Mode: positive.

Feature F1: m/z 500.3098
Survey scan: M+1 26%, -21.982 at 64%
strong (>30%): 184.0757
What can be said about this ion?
No confident match or formula. Eluted at 2.8 min.

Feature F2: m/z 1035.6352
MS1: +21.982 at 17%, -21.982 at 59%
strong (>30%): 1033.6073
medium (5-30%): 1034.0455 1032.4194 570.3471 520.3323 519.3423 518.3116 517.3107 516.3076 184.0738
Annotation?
The ion is C52H97N2O14P2+. This ion alone may not settle the call. Eluted at 2.8 min.

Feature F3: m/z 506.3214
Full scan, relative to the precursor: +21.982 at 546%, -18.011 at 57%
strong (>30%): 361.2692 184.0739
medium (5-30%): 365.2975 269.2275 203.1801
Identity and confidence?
The ion is C25H49NO7P+. A better scan would help confirm this. Estimated probability 0.97. Eluted at 2.8 min.

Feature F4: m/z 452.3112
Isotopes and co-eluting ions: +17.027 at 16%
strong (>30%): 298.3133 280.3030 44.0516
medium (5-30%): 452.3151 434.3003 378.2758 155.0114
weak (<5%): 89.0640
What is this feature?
Probably LPE O-17:1, C22H46NO6P, as [M+H]+. Estimated probability 0.83. Eluted at 2.9 min.

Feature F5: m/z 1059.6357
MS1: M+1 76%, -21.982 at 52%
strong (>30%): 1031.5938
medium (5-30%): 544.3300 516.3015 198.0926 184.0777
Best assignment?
Best ion formula, uncertain: C54H97N2O14P2+. This ion alone may not settle the call. Eluted at 2.9 min.

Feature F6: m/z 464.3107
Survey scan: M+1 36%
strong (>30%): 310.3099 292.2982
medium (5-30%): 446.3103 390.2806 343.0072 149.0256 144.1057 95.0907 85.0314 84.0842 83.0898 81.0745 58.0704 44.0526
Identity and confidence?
Best ion formula, uncertain: C23H47NO6P+. Eluted at 2.9 min.

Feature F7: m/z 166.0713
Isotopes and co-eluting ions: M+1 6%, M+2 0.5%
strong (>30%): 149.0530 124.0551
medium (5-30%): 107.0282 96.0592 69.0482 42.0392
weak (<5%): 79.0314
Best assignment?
The ion is C6H8N5O+. Much of the strong signal is not assigned to this ion. Eluted at 2.9 min.

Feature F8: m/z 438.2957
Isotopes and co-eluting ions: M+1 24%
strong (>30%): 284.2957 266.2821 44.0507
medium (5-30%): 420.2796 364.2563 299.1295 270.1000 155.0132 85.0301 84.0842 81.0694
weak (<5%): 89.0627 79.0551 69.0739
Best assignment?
Best ion formula, uncertain: C21H45NO6P+. Eluted at 2.9 min.

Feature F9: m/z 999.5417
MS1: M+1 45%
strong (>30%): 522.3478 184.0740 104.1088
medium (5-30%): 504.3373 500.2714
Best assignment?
The ion is C50H85N2O14P2+. Class: Glycerophospholipids. This ion alone may not settle the call. Estimated probability 0.94. Eluted at 2.9 min.

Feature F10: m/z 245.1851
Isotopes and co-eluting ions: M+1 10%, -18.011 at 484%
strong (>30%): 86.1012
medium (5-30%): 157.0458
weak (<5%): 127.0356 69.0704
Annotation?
Best ion formula, uncertain: C12H25N2O3+. The call may need more than this one scan. Much of the strong signal is not assigned to this ion. Eluted at 2.9 min.

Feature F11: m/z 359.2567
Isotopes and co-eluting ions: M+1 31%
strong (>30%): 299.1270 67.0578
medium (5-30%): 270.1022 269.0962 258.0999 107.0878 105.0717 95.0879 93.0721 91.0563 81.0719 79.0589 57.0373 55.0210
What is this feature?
Best ion formula, uncertain: C23H35O3+. The call may need more than this one scan. Much of the strong signal is not assigned to this ion. Eluted at 2.9 min.

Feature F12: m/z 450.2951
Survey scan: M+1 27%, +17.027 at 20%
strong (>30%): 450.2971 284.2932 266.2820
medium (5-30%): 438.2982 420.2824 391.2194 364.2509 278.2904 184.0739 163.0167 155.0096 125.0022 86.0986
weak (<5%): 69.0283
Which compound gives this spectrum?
Best ion formula, uncertain: C22H45NO6P+. This ion alone may not settle the call. Eluted at 2.9 min.

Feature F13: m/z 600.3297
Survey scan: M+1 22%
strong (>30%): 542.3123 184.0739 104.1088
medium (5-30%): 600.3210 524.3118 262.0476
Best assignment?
Best ion formula, uncertain: C30H51NO9P+. The call may need more than this one scan. Eluted at 2.9 min.

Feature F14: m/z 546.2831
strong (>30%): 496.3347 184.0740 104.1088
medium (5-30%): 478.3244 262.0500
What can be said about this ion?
Fragment formulas: 184.0740 C5H15NO4P+, 104.1088 C5H14NO+. Tentatively the lipid LPC 18:5;O2 (C26H44NO9P, [M+H]+). Estimated probability 0.63. Eluted at 2.9 min.

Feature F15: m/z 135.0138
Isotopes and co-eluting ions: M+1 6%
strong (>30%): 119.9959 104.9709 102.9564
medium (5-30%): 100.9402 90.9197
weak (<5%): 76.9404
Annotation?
Likely inorganic or metal-containing ion. A better scan would help confirm this. Estimated probability 0.78. Eluted at 2.9 min.

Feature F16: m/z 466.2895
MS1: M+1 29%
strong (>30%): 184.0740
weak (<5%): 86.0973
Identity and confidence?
Probably LPC 14:1, C22H44NO7P, as [M+H]+. Estimated probability 0.85. Eluted at 2.9 min.

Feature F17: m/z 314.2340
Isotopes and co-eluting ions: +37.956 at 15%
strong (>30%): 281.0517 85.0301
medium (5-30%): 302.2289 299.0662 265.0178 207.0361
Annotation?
The ion is C17H32NO4+. Much of the strong signal is not assigned to this ion. Eluted at 2.9 min.

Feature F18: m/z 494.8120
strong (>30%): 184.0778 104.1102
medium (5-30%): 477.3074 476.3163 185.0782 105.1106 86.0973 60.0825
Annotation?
Fragments with one fitting formula: 86.0973 C5H12N+, 60.0825 C3H10N+. The spectrum may be mixed. Eluted at 2.9 min.

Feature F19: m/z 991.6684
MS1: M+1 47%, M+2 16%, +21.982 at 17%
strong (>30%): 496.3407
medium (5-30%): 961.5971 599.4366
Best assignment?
Probably LPC 16:0, C24H50NO7P, as [2M+H]+. This ion alone may not settle the call. Estimated probability 0.72. Eluted at 2.9 min.

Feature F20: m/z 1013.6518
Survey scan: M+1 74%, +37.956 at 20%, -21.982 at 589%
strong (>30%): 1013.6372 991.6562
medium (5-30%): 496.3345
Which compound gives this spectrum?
The ion is C48H100N2NaO14P2+. This ion alone may not settle the call. Much of the strong signal is not assigned to this ion. Eluted at 2.9 min.

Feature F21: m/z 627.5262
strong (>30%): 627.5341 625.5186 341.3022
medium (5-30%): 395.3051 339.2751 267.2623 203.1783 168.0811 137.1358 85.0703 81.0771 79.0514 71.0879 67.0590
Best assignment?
Unknown. Eluted at 2.9 min.

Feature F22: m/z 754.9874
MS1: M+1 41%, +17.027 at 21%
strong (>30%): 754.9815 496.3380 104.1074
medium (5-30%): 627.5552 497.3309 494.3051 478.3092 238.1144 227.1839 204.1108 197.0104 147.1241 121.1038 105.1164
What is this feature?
Fragments with one fitting formula: 147.1241 C5H15N4O+, 104.1074 C5H14NO+. Commonly read as 104.1074 (choline), though other structures fit. Eluted at 2.9 min.

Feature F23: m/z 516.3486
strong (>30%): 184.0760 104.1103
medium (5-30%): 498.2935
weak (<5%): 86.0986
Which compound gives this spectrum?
Best ion formula, uncertain: C27H51NO6P+. Estimated probability 0.82. Eluted at 3.0 min.
Chance of each structure for C27H51NO6P [M]+: CIML B, CC1CCCCCCCCCCCCCC=CC(OP(=O)(O)OCC[N+](C)(C)C)C=CC=C(O)O1: 0.18 | none of these: 0.82

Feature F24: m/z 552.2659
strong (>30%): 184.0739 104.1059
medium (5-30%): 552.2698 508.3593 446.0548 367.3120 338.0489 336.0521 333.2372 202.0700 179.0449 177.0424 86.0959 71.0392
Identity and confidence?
Fragments with one fitting formula: 86.0959 C5H12N+. Eluted at 3.0 min.

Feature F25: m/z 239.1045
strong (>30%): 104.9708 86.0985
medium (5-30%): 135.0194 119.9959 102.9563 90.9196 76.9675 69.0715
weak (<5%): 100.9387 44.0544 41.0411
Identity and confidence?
Ion C8H19N2O4S+, likely [M+H]+ of C8H18N2O4S; structure open. Class: Carboxylic acids and derivatives. Estimated probability 0.80. Eluted at 3.0 min.

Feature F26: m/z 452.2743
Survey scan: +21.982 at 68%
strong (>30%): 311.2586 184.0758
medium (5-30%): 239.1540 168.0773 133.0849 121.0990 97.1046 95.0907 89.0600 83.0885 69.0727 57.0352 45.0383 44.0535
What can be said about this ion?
Precursor loses C2H8NO4P to 311.2586. Best ion formula, uncertain: C21H43NO7P+. Class: Glycerophospholipids. Estimated probability 0.58. Eluted at 3.0 min.

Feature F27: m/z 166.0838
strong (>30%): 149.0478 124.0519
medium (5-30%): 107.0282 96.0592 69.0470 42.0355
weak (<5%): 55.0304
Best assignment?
Likely siloxane background ion. Estimated probability 0.95. Eluted at 3.0 min.

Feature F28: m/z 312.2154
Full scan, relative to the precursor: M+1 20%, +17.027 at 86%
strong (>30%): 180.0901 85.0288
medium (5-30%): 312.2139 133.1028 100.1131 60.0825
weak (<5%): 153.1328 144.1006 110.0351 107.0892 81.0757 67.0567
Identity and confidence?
Best ion formula, uncertain: C17H30NO4+. The call may need more than this one scan. Much of the strong signal is not assigned to this ion. Eluted at 3.0 min.

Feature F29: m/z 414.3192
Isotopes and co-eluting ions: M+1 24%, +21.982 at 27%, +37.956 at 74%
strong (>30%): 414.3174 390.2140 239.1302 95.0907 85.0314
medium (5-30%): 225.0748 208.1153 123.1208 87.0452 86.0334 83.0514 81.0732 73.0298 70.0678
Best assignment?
Fragments with one fitting formula: 87.0452 C4H7O2+, 73.0298 C3H5O2+. Eluted at 3.0 min.

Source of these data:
Source: Haliotis discus hannai
Instrument: ABI Sciex 5600 TripleTOF
Method: positive ion mode, HILIC
Treatment: 31 °C acute heat for 3 hours
Material: hepatopancreas
Acclimation: 30 °C for 62 days
Sample: heat exposure: group H exposure to 31°C for 3hours; chromatography: HILIC; Acquity UPLC BEH Amide (100 x 2.1mm, 1.7µm)
Study: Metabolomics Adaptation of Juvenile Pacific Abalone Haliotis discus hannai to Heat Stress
